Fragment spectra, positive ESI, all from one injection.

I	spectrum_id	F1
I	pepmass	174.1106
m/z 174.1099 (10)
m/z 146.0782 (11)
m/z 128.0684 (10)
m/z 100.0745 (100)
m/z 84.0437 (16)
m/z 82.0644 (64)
Mass differences fit C2H4 to 146.0782. Small ions: 84.0437 C4H6NO+, 82.0644 C5H8N+. Often a marker: 84.0437 (glutamate or glutamine fragment); isomers are possible. No confident formula. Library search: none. Eluted at 22 s.

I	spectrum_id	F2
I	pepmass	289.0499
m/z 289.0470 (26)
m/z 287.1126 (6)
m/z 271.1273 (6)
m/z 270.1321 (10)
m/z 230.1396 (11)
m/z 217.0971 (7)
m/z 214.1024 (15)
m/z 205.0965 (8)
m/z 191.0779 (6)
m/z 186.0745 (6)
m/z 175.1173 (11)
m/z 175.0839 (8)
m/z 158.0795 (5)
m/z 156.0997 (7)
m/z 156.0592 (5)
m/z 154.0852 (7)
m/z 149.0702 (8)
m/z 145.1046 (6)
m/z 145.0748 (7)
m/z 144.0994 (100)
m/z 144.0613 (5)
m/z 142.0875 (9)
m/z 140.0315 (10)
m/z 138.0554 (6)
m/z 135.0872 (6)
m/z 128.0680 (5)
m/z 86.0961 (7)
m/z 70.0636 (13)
Small ions: 86.0961 C5H12N+. No confident formula. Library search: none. Eluted at 23 s.

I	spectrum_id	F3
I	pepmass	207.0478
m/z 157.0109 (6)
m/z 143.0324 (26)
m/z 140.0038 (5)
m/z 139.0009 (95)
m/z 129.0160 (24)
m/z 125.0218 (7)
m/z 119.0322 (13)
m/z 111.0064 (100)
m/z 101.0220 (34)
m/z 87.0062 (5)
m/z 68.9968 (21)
Mass differences fit CH2O2 + H2O to 143.0324. Small ions: 101.0220 C4H5O3+. No confident formula. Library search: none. Eluted at 26 s.

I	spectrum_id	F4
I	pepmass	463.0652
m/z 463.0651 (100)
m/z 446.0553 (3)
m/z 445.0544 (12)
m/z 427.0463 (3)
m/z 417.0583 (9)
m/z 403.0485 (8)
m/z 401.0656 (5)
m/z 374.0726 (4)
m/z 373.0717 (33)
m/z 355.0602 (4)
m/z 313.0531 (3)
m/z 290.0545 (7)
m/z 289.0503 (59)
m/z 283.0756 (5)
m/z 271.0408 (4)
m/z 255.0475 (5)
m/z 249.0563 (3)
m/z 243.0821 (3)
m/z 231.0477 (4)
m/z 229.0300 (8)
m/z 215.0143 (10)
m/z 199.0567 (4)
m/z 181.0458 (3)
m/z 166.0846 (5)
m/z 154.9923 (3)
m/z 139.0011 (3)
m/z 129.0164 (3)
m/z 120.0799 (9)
Mass differences fit H2O to 445.0544, CH2O2 to 417.0583. Small ions: 120.0799 C8H10N+. No confident formula. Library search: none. Eluted at 30 s.

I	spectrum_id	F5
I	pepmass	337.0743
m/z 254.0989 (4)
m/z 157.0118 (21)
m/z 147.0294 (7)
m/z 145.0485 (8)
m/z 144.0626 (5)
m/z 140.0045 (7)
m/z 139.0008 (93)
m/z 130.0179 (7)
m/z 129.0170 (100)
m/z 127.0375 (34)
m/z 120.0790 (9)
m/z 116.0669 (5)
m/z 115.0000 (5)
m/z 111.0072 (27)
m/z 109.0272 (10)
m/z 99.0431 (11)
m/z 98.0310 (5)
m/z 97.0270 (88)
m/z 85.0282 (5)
Mass differences fit C6H12O6 to 157.0118. Small ions: 111.0072 C5H3O3+, 85.0282 C4H5O2+. Ranked ion formulas (unconfirmed): C11H14N4NaO7+ (score 0.09, explains 84%). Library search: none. Eluted at 32 s.

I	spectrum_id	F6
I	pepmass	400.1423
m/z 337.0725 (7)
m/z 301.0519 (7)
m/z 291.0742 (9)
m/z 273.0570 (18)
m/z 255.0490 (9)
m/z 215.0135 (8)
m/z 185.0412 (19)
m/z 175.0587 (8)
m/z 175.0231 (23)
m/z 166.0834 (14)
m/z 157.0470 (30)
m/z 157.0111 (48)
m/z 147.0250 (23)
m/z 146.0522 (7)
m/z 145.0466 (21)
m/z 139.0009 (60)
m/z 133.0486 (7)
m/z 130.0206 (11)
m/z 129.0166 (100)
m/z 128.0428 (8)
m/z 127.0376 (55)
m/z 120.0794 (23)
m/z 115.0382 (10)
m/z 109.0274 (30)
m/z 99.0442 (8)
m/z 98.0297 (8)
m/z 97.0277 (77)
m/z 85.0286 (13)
Small ions: 120.0794 C8H10N+, 115.0382 C5H7O3+, 99.0442 C5H7O2+, 85.0286 C4H5O2+. Often a marker: 120.0794 (phenylalanine immonium); isomers are possible. No confident formula. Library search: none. Eluted at 35 s.

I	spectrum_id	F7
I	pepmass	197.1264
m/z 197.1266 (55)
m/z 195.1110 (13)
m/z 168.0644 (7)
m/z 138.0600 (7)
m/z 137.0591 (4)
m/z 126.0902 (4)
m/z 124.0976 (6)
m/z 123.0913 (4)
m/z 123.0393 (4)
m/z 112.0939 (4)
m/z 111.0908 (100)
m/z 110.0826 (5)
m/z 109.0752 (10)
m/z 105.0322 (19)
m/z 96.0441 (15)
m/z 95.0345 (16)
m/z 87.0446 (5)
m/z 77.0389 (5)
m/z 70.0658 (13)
Small ions: 111.0908 C6H11N2+, 109.0752 C6H9N2+, 96.0441 C5H6NO+. No confident formula. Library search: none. Eluted at 38 s.

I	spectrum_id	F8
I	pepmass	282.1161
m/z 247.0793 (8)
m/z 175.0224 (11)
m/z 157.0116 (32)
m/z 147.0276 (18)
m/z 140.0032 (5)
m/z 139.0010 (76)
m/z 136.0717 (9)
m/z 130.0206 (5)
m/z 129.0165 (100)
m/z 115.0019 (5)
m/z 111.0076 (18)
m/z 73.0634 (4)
Small ions: 111.0076 C5H3O3+. No confident formula. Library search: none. Eluted at 42 s.

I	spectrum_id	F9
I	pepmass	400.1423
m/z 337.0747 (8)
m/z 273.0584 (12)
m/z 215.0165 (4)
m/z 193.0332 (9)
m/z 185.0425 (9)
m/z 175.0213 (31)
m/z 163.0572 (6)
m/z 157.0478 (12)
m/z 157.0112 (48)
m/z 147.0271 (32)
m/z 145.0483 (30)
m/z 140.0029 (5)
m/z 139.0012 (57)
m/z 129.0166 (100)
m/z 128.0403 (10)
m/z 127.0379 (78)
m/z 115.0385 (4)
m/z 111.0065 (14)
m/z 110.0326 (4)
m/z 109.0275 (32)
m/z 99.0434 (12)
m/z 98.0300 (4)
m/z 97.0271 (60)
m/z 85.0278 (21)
Small ions: 111.0065 C5H3O3+, 85.0278 C4H5O2+. No confident formula. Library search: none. Eluted at 43 s.

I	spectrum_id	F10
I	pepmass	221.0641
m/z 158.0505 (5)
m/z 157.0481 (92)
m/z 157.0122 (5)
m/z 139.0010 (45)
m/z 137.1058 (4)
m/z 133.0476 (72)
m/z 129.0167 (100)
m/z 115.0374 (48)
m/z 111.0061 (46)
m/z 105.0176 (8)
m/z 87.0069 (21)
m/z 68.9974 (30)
C8H13O7+; most likely C8H12O7 as [M+H]+. No structure assigned. A better scan would help confirm this. Estimated probability 0.93. Eluted at 45 s.
Structure candidates for C8H12O7 [M+H]+, most likely first: 2-(2-ethoxy-2-oxoethyl)-2-hydroxybutanedioic acid, CCOC(=O)CC(O)(CC(=O)O)C(=O)O: 0.36 | Citronensauredimethylester, COC(=O)CC(O)(CC(=O)OC)C(=O)O: 0.03 | 3-ethoxycarbonyl-3-hydroxypentanedioic acid, CCOC(=O)C(O)(CC(=O)O)CC(=O)O: 0.03 | other: 0.58
Fragment ions: 157.0481 = C7H9O4+ loss of CH2O2 + H2O | 157.0122 = C6H5O5+ loss of C2H8O2 | 129.0167 = C5H5O4+ loss of C3H8O3 | 105.0176 = C3H5O4+ | 87.0069 = C3H3O3+ | 68.9974 = C3HO2+

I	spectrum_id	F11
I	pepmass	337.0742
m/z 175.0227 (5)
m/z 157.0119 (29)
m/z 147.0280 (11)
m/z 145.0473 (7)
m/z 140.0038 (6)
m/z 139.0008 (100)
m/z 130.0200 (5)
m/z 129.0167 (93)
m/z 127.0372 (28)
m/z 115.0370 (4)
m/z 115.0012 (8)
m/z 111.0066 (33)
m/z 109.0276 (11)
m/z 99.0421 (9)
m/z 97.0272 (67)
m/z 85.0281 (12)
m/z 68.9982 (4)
Mass differences fit C6H12O6 to 157.0119. Small ions: 115.0012 C4H3O4+, 111.0066 C5H3O3+, 85.0281 C4H5O2+. No confident formula. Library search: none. Eluted at 47 s.

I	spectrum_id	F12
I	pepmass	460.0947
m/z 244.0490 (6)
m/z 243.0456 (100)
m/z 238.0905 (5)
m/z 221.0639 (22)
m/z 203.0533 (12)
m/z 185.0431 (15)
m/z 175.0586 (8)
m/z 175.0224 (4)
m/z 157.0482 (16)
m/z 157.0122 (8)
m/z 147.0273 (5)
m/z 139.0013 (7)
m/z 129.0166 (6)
Ranked ion formulas (unconfirmed): C13H23N3O13P+ (score 0.52, explains 98%). The first would be C13H22N3O13P as [M+H]+. Under C13H23N3O13P+: fragments: 243.0456 C5H11N2O9+, 238.0905 C8H16NO7+, 221.0639 C8H13O7+, 203.0533 C8H11O6+, 185.0431 C8H9O5+, 175.0586 C7H11O5+, 175.0224 C6H7O6+, 157.0482 C7H9O4+, 157.0122 C6H5O5+, 147.0273 C5H7O5+. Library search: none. Eluted at 53 s.

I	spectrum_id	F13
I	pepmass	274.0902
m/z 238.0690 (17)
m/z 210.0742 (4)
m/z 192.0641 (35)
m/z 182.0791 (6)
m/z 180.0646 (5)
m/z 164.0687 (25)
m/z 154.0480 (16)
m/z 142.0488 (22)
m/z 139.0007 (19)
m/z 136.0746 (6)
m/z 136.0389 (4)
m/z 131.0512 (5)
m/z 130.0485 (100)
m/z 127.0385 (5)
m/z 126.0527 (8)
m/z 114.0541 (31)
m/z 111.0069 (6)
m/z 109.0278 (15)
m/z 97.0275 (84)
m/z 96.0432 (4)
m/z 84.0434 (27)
C11H16NO7+; most likely C11H15NO7 as [M+H]+. No structure assigned. Class: Carboxylic acids and derivatives. Estimated probability 0.74. Eluted at 54 s.
Structure candidates for C11H17NO8 [M+H-H2O]+, most likely first: O=C(O)C1CCC(=O)N1CC1(O)OCC(O)C(O)C1O: 0.08 | N-Fructosyl pyroglutamate, O=C(O)C1CCC(=O)N1CC1(O)OC(CO)C(O)C1O: 0.07 | other: 0.85
Fragment ions: 238.0690 = C11H12NO5+ loss of 2 H2O | 210.0742 = C10H12NO4+ loss of CH2O2 + H2O | 192.0641 = C10H10NO3+ loss of CH6O4 | 180.0646 = C9H10NO3+ loss of C2H6O4 | 142.0488 = C6H8NO3+ | 136.0746 = C8H10NO+ | 136.0389 = C7H6NO2+ | 130.0485 = C5H8NO3+ | 127.0385 = C6H7O3+ | 114.0541 = C5H8NO2+ | 111.0069 = C5H3O3+ | 109.0278 = C6H5O2+ | 97.0275 = C5H5O2+ | 96.0432 = C5H6NO+ | 84.0434 = C4H6NO+

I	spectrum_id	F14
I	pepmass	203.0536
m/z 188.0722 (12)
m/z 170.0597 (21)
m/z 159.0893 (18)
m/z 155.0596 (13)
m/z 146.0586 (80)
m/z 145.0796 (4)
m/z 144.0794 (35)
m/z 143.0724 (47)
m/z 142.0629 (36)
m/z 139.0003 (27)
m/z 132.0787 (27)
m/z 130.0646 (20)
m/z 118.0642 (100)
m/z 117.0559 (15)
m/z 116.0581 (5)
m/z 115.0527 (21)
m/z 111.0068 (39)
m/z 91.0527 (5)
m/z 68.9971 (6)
Tentative composition C8H11O6+. A better scan would help confirm this. Some main peaks are unassigned, so the spectrum may be mixed. Eluted at 59 s.

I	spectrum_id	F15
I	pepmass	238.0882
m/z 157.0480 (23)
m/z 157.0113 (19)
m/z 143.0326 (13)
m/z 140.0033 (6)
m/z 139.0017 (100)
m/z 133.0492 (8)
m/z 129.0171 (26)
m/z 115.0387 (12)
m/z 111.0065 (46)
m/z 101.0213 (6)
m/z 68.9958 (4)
No confident formula. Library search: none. Eluted at 59 s.

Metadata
Source given for the study: food metagenome
Instrument: maXis
Method: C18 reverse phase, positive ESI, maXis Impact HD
Material: food
Extract: ethanol-water
Project: GFOP - Food - Plate1-26;28
Tags: Food, Global FoodOmics, GFOP, Beverage
MassIVE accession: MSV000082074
